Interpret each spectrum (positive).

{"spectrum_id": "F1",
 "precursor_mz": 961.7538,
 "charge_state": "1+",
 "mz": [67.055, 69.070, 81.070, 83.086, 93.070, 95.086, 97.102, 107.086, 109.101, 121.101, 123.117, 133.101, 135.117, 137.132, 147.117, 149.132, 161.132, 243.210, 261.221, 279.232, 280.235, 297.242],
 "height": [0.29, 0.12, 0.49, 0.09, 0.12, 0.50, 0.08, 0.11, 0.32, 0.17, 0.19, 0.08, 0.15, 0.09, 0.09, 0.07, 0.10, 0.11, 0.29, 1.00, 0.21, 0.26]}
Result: Small ions: 161.132 C12H17+, 149.132 C11H17+, 137.132 C10H17+, 109.101 C8H13+, 107.086 C8H11+, 97.102 C7H13+, 95.086 C7H11+, 93.070 C7H9+, 83.086 C6H11+, 81.070 C6H9+. Observed at 549 s.

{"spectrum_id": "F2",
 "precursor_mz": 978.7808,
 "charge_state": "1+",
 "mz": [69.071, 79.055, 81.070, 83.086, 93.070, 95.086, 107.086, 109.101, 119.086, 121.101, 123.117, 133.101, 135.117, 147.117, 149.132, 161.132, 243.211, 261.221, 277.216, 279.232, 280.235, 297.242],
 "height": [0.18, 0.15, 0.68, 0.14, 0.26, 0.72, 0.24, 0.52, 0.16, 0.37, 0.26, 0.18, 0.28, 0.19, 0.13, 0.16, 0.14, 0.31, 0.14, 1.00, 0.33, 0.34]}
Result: Small ions: 161.132 C12H17+, 149.132 C11H17+, 119.086 C9H11+, 109.101 C8H13+, 107.086 C8H11+, 95.086 C7H11+, 93.070 C7H9+, 83.086 C6H11+, 81.070 C6H9+, 79.055 C6H7+. Observed at 553 s.

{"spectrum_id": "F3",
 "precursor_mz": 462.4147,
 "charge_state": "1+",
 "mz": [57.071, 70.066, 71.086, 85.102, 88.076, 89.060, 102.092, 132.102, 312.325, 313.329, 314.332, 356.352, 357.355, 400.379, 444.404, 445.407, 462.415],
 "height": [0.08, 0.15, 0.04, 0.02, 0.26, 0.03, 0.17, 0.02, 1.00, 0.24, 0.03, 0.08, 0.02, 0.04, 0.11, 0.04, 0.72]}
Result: [M+H]+ of C26H55NO5; a weak lead is CCCCCCCCCCCCCCCCN(CCO)CCOCCOCCOCCO or something close to it. Likely class: Organonitrogen compounds. Confidence 0.56. Observed at 553 s.
Assigned peaks: m/z 57.071 C4H9+ | m/z 70.066 C4H8N+ | m/z 71.086 C5H11+ | m/z 88.076 C4H10NO+ | m/z 102.092 C5H12NO+ | m/z 312.325 C20H42NO+ (loss of C6H14O4) | m/z 444.404 C26H54NO4+ (loss of H2O) | m/z 462.415 precursor
Candidates for C26H55NO5 [M+H]+, with the chance of each: 56% CCCCCCCCCCCCCCCCN(CCO)CCOCCOCCOCCO | 44% other

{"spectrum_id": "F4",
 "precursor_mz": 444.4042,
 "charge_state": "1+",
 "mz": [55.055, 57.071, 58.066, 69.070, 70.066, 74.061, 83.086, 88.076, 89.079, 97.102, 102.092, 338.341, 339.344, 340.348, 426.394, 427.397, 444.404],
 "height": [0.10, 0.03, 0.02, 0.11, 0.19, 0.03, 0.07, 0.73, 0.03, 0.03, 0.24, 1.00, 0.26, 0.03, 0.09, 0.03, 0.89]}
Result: Likely formula C26H53NO4 ([M+H]+, ion C26H54NO4+). Observed at 553 s.

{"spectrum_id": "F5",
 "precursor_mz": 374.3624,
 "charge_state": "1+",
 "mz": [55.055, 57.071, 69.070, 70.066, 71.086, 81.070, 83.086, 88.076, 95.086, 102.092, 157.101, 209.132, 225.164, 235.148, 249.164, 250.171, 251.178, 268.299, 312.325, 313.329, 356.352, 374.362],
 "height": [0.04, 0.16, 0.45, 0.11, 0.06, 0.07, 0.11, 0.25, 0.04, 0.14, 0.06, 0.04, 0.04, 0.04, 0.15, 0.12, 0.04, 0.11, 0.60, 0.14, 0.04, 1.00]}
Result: Ion formula probably C22H48NO3+. Confidence 0.63. Observed at 553 s.
Assigned peaks: m/z 55.055 C4H7+ | m/z 57.071 C4H9+ | m/z 69.070 C5H9+ | m/z 70.066 C4H8N+ | m/z 71.086 C5H11+ | m/z 81.070 C6H9+ | m/z 83.086 C6H11+ | m/z 88.076 C4H10NO+ | m/z 95.086 C7H11+ | m/z 102.092 C5H12NO+ | m/z 268.299 C18H38N+ (loss of C4H10O3) | m/z 312.325 C20H42NO+ (loss of C2H6O2) | m/z 356.352 C22H46NO2+ (loss of H2O) | m/z 374.362 precursor
Candidates for C22H44O3 [M+NH4]+, with the chance of each: 20% 9-hydroxydocosanoic acid, CCCCCCCCCCCCCC(O)CCCCCCCC(=O)O | 6% 14-hydroxydocosanoic acid, CCCCCCCCC(O)CCCCCCCCCCCCC(=O)O | 74% other

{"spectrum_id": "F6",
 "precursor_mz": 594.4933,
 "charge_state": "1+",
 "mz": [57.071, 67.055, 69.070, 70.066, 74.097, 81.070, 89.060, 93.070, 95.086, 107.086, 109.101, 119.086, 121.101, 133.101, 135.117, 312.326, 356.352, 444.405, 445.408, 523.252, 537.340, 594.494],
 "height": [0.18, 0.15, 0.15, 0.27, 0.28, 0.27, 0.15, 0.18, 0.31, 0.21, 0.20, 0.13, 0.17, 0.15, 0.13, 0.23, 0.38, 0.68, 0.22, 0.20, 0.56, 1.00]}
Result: Small ions: 119.086 C9H11+, 109.101 C8H13+, 107.086 C8H11+, 95.086 C7H11+, 93.070 C7H9+, 89.060 C4H9O2+, 81.070 C6H9+. Observed at 554 s.

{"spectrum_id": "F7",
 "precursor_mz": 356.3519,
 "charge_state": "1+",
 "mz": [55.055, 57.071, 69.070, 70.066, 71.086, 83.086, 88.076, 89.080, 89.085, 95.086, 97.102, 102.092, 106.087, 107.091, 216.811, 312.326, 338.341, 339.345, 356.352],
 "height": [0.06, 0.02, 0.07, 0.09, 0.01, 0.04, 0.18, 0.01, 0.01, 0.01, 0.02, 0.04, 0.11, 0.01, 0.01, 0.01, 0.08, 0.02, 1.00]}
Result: [M+H]+ of C22H45NO2; probably n-oleyldiethanolamine, CCCCCCCCC=CCCCCCCCCN(CCO)CCO or a near isomer. Confidence 0.72. Observed at 555 s.
Assigned peaks: m/z 55.055 C4H7+ | m/z 57.071 C4H9+ | m/z 69.070 C5H9+ | m/z 70.066 C4H8N+ | m/z 71.086 C5H11+ | m/z 83.086 C6H11+ | m/z 88.076 C4H10NO+ | m/z 97.102 C7H13+ | m/z 102.092 C5H12NO+ | m/z 106.087 C4H12NO2+ | m/z 312.326 C20H42NO+ (loss of C2H4O) | m/z 338.341 C22H44NO+ (loss of H2O) | m/z 356.352 precursor
Candidates for C22H45NO2 [M+H]+, with the chance of each: 72% n-oleyldiethanolamine, CCCCCCCCC=CCCCCCCCCN(CCO)CCO | 28% other

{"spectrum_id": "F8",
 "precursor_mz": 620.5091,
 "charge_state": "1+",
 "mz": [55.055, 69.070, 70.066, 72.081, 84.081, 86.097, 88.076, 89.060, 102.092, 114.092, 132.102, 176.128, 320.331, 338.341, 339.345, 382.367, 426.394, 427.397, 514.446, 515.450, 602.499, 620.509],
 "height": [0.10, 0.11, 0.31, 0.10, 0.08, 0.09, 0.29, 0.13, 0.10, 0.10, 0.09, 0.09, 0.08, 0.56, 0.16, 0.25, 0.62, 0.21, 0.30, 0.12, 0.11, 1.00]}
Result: Losses from the precursor: H2O to 602.499. Small ions: 132.102 C6H14NO2+, 114.092 C6H12NO+, 102.092 C5H12NO+, 89.060 C4H9O2+, 88.076 C4H10NO+, 86.097 C5H12N+, 84.081 C5H10N+. Observed at 555 s.

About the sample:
Source given for the study: environmental samples
MS platform: Q Exactive HF
Preparation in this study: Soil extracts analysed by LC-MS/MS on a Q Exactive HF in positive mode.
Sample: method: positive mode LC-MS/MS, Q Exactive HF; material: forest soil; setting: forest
Study: Tuebingen Forest Soil Meta-Metabolome
